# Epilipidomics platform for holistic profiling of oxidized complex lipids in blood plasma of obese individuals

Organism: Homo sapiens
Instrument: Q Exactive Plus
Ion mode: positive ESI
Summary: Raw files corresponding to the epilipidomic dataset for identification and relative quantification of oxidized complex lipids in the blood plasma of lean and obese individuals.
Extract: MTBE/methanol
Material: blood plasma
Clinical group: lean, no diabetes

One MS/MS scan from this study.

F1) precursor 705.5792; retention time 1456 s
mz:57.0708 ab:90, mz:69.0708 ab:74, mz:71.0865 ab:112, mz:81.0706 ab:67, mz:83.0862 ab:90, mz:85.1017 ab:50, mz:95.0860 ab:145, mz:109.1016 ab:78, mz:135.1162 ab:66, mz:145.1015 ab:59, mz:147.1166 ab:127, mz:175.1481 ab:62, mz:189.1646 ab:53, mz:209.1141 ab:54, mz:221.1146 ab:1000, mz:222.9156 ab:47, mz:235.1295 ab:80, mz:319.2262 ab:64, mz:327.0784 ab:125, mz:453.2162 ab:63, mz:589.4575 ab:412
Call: Ion formula probably C45H78NaO4+. Another ion of the same compound would help confirm this.
